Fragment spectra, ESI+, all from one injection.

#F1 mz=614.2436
#1 picco 81.034: 3.7
#2 picco 91.890: 5.5
#3 picco 107.049: 6.8 C7H7O+
#4 picco 127.039: 6.4 C6H7O3+
#5 picco 137.060: 3.4
#6 picco 140.047: 3.5
#7 picco 155.071: 5.1 C8H11O3+
#8 picco 159.081: 3.1
#9 picco 167.070: 69.2 C9H11O3+
#10 picco 168.074: 5.5
#11 picco 181.050: 100.0 C9H9O4+
#12 picco 182.053: 3.3
#13 picco 187.076: 6.7 C12H11O2+
#14 picco 195.066: 3.8
#15 picco 219.101: 3.5
#16 picco 221.081: 6.9 C12H13O4+
#17 picco 233.081: 37.1 C13H13O4+
#18 picco 234.084: 5.3
#19 picco 235.097: 6.6 C13H15O4+
#20 picco 245.081: 4.9 C14H13O4+
#21 picco 249.113: 7.3 C14H17O4+
#22 picco 251.092: 5.0 C13H15O5+
#23 picco 263.091: 10.4 C14H15O5+
#24 picco 281.102: 4.0
#25 picco 399.145: 3.3
#26 picco 417.155: 18.1 C22H25O8+ (C6H15NO6 lost)
#27 picco 418.157: 5.9
Interpretation: [M+NH4]+ of C28H36O14; a weak lead is COc1cc(C(=O)C2COC(c3cc(OC)c(OC4OC(CO)C(O)C(O)C4O)c(OC)c3)C2CO)cc(OC)c1O or something close to it. Class: Lignan glycosides. Confidence 0.51. RT 2.8 min.

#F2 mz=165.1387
#1 picco 84.960: 100.0
#2 picco 96.081: 4.1 C6H10N+ (C4H7N lost)
#3 picco 102.970: 18.3
#4 picco 108.081: 48.4 C7H10N+ (C3H7N lost)
#5 picco 109.065: 4.3
#6 picco 120.081: 34.5 C8H10N+ (C2H7N lost)
#7 picco 120.981: 5.3
#8 picco 122.097: 13.0 C8H12N+ (C2H5N lost)
#9 picco 125.987: 4.8
#10 picco 134.097: 50.9 C9H12N+ (CH5N lost)
#11 picco 135.100: 4.5
#12 picco 143.997: 5.5
#13 picco 148.112: 3.4
#14 picco 165.139: 6.5 precursor
Interpretation: C10H17N2+; most likely C10H16N2 as [M+H]+. No structure assigned. Confidence 0.84. RT 0.7 min.
Candidates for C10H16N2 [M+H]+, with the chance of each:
0.04 5-(1-methylpyrrolidin-3-yl)-3,4-dihydropyridine, CN1CCC(C2=CN=CCC2)C1
0.03 3-(3,5-dimethyl-4-pyridinyl)propan-1-amine, Cc1cncc(C)c1CCCN
0.03 1,5-dimethyl-4,6,7,8-tetrahydropyrrolo[3,2-c]azepine, CN1CCCc2c(ccn2C)C1
0.90 something else

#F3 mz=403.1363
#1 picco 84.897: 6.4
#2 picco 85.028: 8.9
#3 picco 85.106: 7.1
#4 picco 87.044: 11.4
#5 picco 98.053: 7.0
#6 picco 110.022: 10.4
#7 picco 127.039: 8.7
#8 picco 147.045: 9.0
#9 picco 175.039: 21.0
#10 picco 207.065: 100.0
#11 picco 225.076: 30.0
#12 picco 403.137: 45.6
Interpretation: Tentative formulas, best first: C19H22F3O6+ 0.08. Low-mass fragments fit 127.039 C6H7O3+, 87.044 C4H7O2+, 85.028 C4H5O2+. RT 2.2 min.

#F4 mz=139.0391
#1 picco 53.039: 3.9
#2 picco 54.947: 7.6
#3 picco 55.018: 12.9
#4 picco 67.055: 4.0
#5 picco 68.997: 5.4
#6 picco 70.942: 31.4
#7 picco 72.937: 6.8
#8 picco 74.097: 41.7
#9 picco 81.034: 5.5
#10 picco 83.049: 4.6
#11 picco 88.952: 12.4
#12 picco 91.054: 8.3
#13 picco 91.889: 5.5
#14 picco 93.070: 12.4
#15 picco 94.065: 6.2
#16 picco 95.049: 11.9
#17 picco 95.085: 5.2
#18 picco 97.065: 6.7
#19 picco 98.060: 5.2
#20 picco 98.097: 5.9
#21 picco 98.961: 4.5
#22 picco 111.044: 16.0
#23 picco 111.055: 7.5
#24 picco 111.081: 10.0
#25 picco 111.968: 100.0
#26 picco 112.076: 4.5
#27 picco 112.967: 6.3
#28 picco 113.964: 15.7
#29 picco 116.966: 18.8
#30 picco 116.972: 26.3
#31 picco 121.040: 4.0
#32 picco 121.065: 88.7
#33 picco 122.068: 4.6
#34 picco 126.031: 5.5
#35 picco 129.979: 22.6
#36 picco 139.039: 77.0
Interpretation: Ion formula probably C7H7O3+. The call may need more than this one scan. Some main peaks are unassigned, so the spectrum may be mixed. RT 1.9 min.

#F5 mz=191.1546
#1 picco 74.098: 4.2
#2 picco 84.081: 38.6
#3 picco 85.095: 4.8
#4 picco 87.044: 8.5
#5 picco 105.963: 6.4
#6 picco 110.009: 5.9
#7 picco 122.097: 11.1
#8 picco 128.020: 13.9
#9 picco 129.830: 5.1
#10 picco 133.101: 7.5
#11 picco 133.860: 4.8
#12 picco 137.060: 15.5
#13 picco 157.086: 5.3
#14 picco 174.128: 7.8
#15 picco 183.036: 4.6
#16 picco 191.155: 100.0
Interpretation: Neutral losses: NH3 to 174.128. Low-mass fragments fit 174.128 C12H16N+, 133.101 C10H13+, 122.097 C8H12N+, 84.081 C5H10N+. Often a marker: 84.081 (lysine or pipecolate immonium); isomers are possible. RT 1.0 min.

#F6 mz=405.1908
#1 picco 59.050: 15.0 C3H7O+
#2 picco 85.065: 8.9 C5H9O+
#3 picco 95.049: 9.6 C6H7O+
#4 picco 99.044: 15.5 C5H7O2+
#5 picco 101.060: 7.0 C5H9O2+
#6 picco 104.119: 7.4
#7 picco 105.070: 8.5 C8H9+
#8 picco 109.065: 9.1 C7H9O+
#9 picco 119.085: 7.6 C9H11+
#10 picco 121.065: 9.1 C8H9O+
#11 picco 123.080: 8.5 C8H11O+
#12 picco 125.096: 12.9 C8H13O+
#13 picco 127.076: 9.9 C7H11O2+
#14 picco 133.065: 8.0 C9H9O+
#15 picco 139.075: 7.6 C8H11O2+
#16 picco 143.107: 10.3 C8H15O2+
#17 picco 153.091: 12.0 C9H13O2+
#18 picco 155.107: 11.2 C9H15O2+
#19 picco 161.059: 11.8 C10H9O2+
#20 picco 163.075: 21.2 C10H11O2+
#21 picco 163.112: 11.4 C11H15O+
#22 picco 167.070: 100.0 C9H11O3+
#23 picco 168.074: 12.8
#24 picco 179.070: 19.2 C10H11O3+
#25 picco 181.050: 7.7 C9H9O4+
#26 picco 181.086: 10.8 C10H13O3+
#27 picco 183.102: 6.9 C10H15O3+
#28 picco 193.086: 30.0 C11H13O3+
#29 picco 195.102: 8.7 C11H15O3+
#30 picco 207.138: 16.0 C13H19O2+ (C9H10O5 lost)
#31 picco 285.130: 7.3
#32 picco 307.191: 14.9 C18H27O4+ (C4H2O3 lost)
#33 picco 323.185: 9.2 C18H27O5+ (C4H2O2 lost)
#34 picco 325.203: 12.4
#35 picco 334.716: 6.8
#36 picco 405.188: 9.8 precursor
Interpretation: C22H29O7+; most likely C22H28O7 as [M+H]+. No structure assigned. Confidence 0.87. RT 2.9 min.

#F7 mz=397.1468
#1 picco 61.980: 5.2
#2 picco 105.926: 6.7
#3 picco 135.843: 5.9
#4 picco 167.070: 10.7 C9H11O3+
#5 picco 205.047: 8.0 C9H10NaO4+ (C8H16O5 lost)
#6 picco 234.087: 12.4 C11H15NaO4+•
#7 picco 235.094: 19.1 C11H16NaO4+ (C6H10O5 lost)
#8 picco 273.216: 6.1
#9 picco 397.147: 100.0 precursor
Interpretation: Ion formula probably C17H26NaO9+. Confidence 0.85. RT 2.3 min.
Candidates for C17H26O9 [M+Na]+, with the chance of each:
0.14 Dihydrosyringin, COc1cc(CCCO)cc(OC)c1OC1OC(CO)C(O)C(O)C1O
0.03 COc1cc(CCCO)cc(CO)c1OC1OC(CO)C(O)C(O)C1O
0.83 something else

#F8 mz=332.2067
#1 picco 59.961: 3.2
#2 picco 74.097: 63.6 C4H12N+
#3 picco 95.049: 8.0 C6H7O+
#4 picco 97.029: 4.6 C5H5O2+
#5 picco 97.065: 6.2 C6H9O+
#6 picco 99.044: 10.5 C5H7O2+
#7 picco 103.007: 5.0
#8 picco 105.034: 10.8 C7H5O+
#9 picco 109.065: 10.5 C7H9O+
#10 picco 119.086: 7.3 C9H11+
#11 picco 127.076: 6.6 C7H11O2+
#12 picco 129.974: 4.4
#13 picco 133.101: 4.1 C10H13+ (C6H17NO6 lost)
#14 picco 149.060: 100.0 C9H9O2+ (C7H21NO4 lost)
#15 picco 150.063: 12.6
#16 picco 167.106: 6.0 C10H15O2+ (C6H15NO4 lost)
#17 picco 169.086: 8.9 C9H13O3+ (C7H17NO3 lost)
#18 picco 169.122: 6.4 C10H17O2+ (C6H13NO4 lost)
#19 picco 181.050: 6.4 C9H9O4+ (C7H21NO2 lost)
#20 picco 183.102: 11.1 C10H15O3+ (C6H15NO3 lost)
#21 picco 187.076: 5.4
#22 picco 187.097: 9.7 C9H15O4+ (C7H15NO2 lost)
#23 picco 196.204: 4.6
#24 picco 209.154: 4.7 C13H21O2+ (C3H9NO4 lost)
#25 picco 233.117: 6.1 C14H17O3+ (C2H13NO3 lost)
#26 picco 239.127: 5.4 C13H19O4+ (C3H11NO2 lost)
#27 picco 251.128: 5.3 C14H19O4+ (C2H11NO2 lost)
#28 picco 251.309: 5.1
#29 picco 269.138: 15.6 C14H21O5+ (C2H9NO lost)
#30 picco 281.139: 6.0
#31 picco 287.865: 5.7
#32 picco 297.132: 6.8
#33 picco 299.149: 5.8
#34 picco 321.803: 5.1
Interpretation: Ion formula probably C16H30NO6+. Confidence 0.82. RT 2.5 min.

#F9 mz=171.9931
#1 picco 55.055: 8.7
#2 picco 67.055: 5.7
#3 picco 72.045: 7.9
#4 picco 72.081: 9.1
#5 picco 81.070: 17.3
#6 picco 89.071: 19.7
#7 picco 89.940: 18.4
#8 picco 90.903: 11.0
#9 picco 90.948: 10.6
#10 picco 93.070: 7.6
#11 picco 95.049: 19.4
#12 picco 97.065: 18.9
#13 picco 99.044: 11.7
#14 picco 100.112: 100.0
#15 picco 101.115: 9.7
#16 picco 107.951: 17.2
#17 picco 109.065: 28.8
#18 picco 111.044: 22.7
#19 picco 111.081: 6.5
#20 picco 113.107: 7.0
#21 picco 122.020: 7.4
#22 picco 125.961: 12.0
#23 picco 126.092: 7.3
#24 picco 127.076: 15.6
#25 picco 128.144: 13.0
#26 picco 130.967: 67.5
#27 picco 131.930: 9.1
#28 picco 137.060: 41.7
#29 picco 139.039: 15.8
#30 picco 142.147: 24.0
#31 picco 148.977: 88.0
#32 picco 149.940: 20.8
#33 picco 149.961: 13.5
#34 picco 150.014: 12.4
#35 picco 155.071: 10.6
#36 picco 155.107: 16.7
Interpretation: Likely iron adduct ion: FeC4H8N2O2+. Confidence 0.96. RT 1.5 min.

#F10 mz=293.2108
#1 picco 69.070: 23.3 C5H9+
#2 picco 71.049: 26.8 C4H7O+
#3 picco 81.070: 48.6 C6H9+
#4 picco 85.065: 15.3 C5H9O+
#5 picco 90.977: 19.9
#6 picco 93.070: 38.7 C7H9+
#7 picco 95.086: 53.7 C7H11+ (C11H18O3 lost)
#8 picco 99.044: 64.0 C5H7O2+ (C13H22O lost)
#9 picco 105.070: 20.5 C8H9+ (C10H20O3 lost)
#10 picco 107.086: 50.0 C8H11+ (C10H18O3 lost)
#11 picco 109.065: 29.5 C7H9O+ (C11H20O2 lost)
#12 picco 109.101: 55.6 C8H13+ (C10H16O3 lost)
#13 picco 119.086: 34.1 C9H11+ (C9H18O3 lost)
#14 picco 121.101: 59.4 C9H13+ (C9H16O3 lost)
#15 picco 123.081: 70.8 C8H11O+ (C10H18O2 lost)
#16 picco 125.060: 15.4 C7H9O2+ (C11H20O lost)
#17 picco 125.096: 37.9 C8H13O+ (C10H16O2 lost)
#18 picco 127.112: 16.5 C8H15O+ (C10H14O2 lost)
#19 picco 133.101: 15.3 C10H13+ (C8H16O3 lost)
#20 picco 135.080: 31.8 C9H11O+ (C9H18O2 lost)
#21 picco 135.117: 26.9 C10H15+ (C8H14O3 lost)
#22 picco 137.097: 16.1 C9H13O+ (C9H16O2 lost)
#23 picco 139.112: 55.5 C9H15O+ (C9H14O2 lost)
#24 picco 141.091: 21.1 C8H13O2+ (C10H16O lost)
#25 picco 145.101: 16.4 C11H13+ (C7H16O3 lost)
#26 picco 147.117: 36.0 C11H15+ (C7H14O3 lost)
#27 picco 149.096: 35.9 C10H13O+ (C8H16O2 lost)
#28 picco 149.133: 30.2 C11H17+ (C7H12O3 lost)
#29 picco 153.091: 25.4 C9H13O2+ (C9H16O lost)
#30 picco 159.117: 24.4 C12H15+ (C6H14O3 lost)
#31 picco 165.091: 17.7 C10H13O2+ (C8H16O lost)
#32 picco 167.143: 35.4 C11H19O+ (C7H10O2 lost)
#33 picco 185.117: 20.9 C10H17O3+ (C8H12 lost)
#34 picco 203.128: 56.3
#35 picco 241.143: 97.7
#36 picco 259.154: 100.0
Interpretation: Composition C18H29O3+; not identified further. Confidence 1.00. RT 3.2 min.

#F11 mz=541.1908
#1 picco 71.049: 3.8
#2 picco 85.029: 6.5 C4H5O2+
#3 picco 111.044: 3.1
#4 picco 111.999: 3.0
#5 picco 127.039: 4.4 C6H7O3+
#6 picco 133.065: 3.9
#7 picco 137.060: 9.0 C8H9O2+
#8 picco 140.047: 5.5
#9 picco 151.039: 14.2 C8H7O3+
#10 picco 151.076: 4.8 C9H11O2+
#11 picco 155.070: 4.1 C8H11O3+
#12 picco 163.075: 4.0 C10H11O2+
#13 picco 169.050: 5.0 C8H9O4+
#14 picco 181.050: 100.0 C9H9O4+
#15 picco 182.053: 10.2
#16 picco 199.060: 5.2 C9H11O5+
#17 picco 219.102: 24.9 C13H15O3+
#18 picco 220.105: 5.8
#19 picco 239.734: 3.5
#20 picco 297.113: 4.0 C18H17O4+
#21 picco 325.092: 3.8
#22 picco 424.201: 3.5
#23 picco 541.190: 7.6 precursor
Interpretation: Ion formula probably C23H34NaO13+. The call may need more than this one scan. Confidence 0.55. RT 2.7 min.

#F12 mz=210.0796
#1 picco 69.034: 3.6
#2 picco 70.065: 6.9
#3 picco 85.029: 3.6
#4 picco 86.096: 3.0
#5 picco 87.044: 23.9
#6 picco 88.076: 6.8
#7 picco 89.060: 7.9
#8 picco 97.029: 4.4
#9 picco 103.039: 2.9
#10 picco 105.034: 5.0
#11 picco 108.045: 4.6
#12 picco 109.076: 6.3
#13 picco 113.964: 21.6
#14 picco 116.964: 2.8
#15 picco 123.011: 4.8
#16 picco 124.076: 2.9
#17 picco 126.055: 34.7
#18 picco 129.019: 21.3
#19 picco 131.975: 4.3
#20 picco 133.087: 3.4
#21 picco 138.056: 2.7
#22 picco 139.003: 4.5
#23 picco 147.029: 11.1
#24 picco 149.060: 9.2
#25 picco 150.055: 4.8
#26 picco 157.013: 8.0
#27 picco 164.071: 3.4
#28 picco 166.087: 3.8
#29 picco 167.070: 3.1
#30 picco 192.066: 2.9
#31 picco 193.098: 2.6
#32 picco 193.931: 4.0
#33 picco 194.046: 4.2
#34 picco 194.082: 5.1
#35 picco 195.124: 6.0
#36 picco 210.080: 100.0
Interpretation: Ion formula probably C7H16NO4S+. The call may need more than this one scan. RT 0.3 min.

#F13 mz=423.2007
#1 picco 105.070: 3.2
#2 picco 107.049: 5.7 C7H7O+
#3 picco 131.049: 7.1 C9H7O+
#4 picco 133.065: 4.6 C9H9O+
#5 picco 151.076: 3.7
#6 picco 161.060: 8.1 C10H9O2+
#7 picco 163.075: 16.5 C10H11O2+
#8 picco 167.070: 100.0 C9H11O3+
#9 picco 168.074: 10.1
#10 picco 181.086: 5.4 C10H13O3+
#11 picco 193.086: 18.9 C11H13O3+
Interpretation: Tentatively 5,5'-Dimethoxysecoisolariciresinol, COc1cc(CC(CO)C(CO)Cc2cc(OC)c(O)c(OC)c2)cc(OC)c1O (C22H30O8, [M+H]+). Class: Dibenzylbutane lignans. Confidence 0.56. RT 2.9 min.
Candidates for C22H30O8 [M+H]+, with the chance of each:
0.56 5,5'-Dimethoxysecoisolariciresinol, COc1cc(CC(CO)C(CO)Cc2cc(OC)c(O)c(OC)c2)cc(OC)c1O
0.04 COc1cc(CC(O)C(O)CC(O)CCc2cc(OC)c(O)c(OC)c2)ccc1O
0.40 something else

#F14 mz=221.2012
#1 picco 70.065: 3.0
#2 picco 83.049: 7.5
#3 picco 90.977: 6.0
#4 picco 94.065: 9.8 C6H8N+ (C8H17N lost)
#5 picco 108.081: 34.0 C7H10N+ (C7H15N lost)
#6 picco 120.081: 15.2 C8H10N+ (C6H15N lost)
#7 picco 123.080: 3.3
#8 picco 152.144: 8.4 C10H18N+ (C4H7N lost)
#9 picco 163.075: 8.3
#10 picco 164.143: 50.1 C11H18N+ (C3H7N lost)
#11 picco 165.147: 4.9
#12 picco 178.159: 7.0 C12H20N+ (C2H5N lost)
#13 picco 190.159: 100.0 C13H20N+ (CH5N lost)
#14 picco 191.163: 14.6
#15 picco 221.201: 8.6 precursor
Interpretation: C14H25N2+; most likely C14H24N2 as [M+H]+. No structure assigned. Confidence 0.89. RT 3.2 min.

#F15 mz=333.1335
#1 picco 74.097: 9.4
#2 picco 79.961: 3.7
#3 picco 89.024: 4.5 C3H5O3+
#4 picco 91.889: 5.6
#5 picco 105.957: 4.2
#6 picco 137.060: 100.0 C8H9O2+ (C10H12O4 lost)
#7 picco 138.064: 5.0
#8 picco 149.060: 56.4 C9H9O2+ (C9H12O4 lost)
#9 picco 150.064: 8.2
#10 picco 151.087: 4.3
#11 picco 162.055: 7.9
#12 picco 167.070: 86.0 C9H11O3+ (C9H10O3 lost)
#13 picco 168.074: 10.2
#14 picco 169.017: 4.6
#15 picco 228.076: 4.6
#16 picco 230.062: 5.2
Interpretation: Composition C18H21O6+; not identified further. A better scan would help confirm this. Confidence 0.97. RT 2.0 min.

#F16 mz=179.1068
#1 picco 55.018: 10.1 C3H3O+ (C8H12O lost)
#2 picco 70.942: 9.3
#3 picco 81.070: 12.1 C6H9+ (C5H6O2 lost)
#4 picco 85.029: 12.7 C4H5O2+ (C7H10 lost)
#5 picco 91.054: 15.5 C7H7+ (C4H8O2 lost)
#6 picco 93.070: 18.2 C7H9+ (C4H6O2 lost)
#7 picco 95.049: 13.2 C6H7O+ (C5H8O lost)
#8 picco 97.028: 9.1 C5H5O2+ (C6H10 lost)
#9 picco 99.044: 9.9 C5H7O2+ (C6H8 lost)
#10 picco 105.070: 24.2 C8H9+ (C3H6O2 lost)
#11 picco 107.086: 8.1 C8H11+ (C3H4O2 lost)
#12 picco 109.065: 12.8 C7H9O+ (C4H6O lost)
#13 picco 109.101: 10.5 C8H13+ (C3H2O2 lost)
#14 picco 111.968: 100.0
#15 picco 119.049: 9.7 C8H7O+ (C3H8O lost)
#16 picco 119.086: 25.2 C9H11+ (C2H4O2 lost)
#17 picco 121.065: 20.4 C8H9O+ (C3H6O lost)
#18 picco 121.101: 14.0 C9H13+ (C2H2O2 lost)
#19 picco 123.080: 13.8 C8H11O+ (C3H4O lost)
#20 picco 127.039: 8.3
#21 picco 129.979: 38.0
#22 picco 133.065: 8.6 C9H9O+ (C2H6O lost)
#23 picco 133.101: 71.3 C10H13+ (CH2O2 lost)
#24 picco 134.097: 8.9
#25 picco 135.081: 33.9 C9H11O+ (C2H4O lost)
#26 picco 137.060: 47.0 C8H9O2+ (C3H6 lost)
#27 picco 137.096: 14.2 C9H13O+ (C2H2O lost)
#28 picco 139.963: 20.6
#29 picco 149.060: 32.9 C9H9O2+ (C2H6 lost)
#30 picco 151.076: 10.9 C9H11O2+ (C2H4 lost)
#31 picco 157.974: 18.5
#32 picco 161.060: 7.5
#33 picco 161.096: 7.7 C11H13O+ (H2O lost)
#34 picco 163.075: 77.8 C10H11O2+ (CH4 lost)
#35 picco 174.985: 13.8
#36 picco 179.107: 20.1 precursor
Interpretation: C11H15O2+; most likely C11H14O2 as [M+H]+. No structure assigned. Confidence 0.75. RT 2.4 min.

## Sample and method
Source: Homo sapiens
MS platform: Q Exactive
Study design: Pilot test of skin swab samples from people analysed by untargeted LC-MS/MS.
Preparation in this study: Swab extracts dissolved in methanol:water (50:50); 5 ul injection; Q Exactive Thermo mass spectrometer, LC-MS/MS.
This injection: extract: methanol:water (50:50); method: Q Exactive, LC-MS/MS; material: skin swab
Data set: CMI Loreal pilot swab samples test
Tags: skin
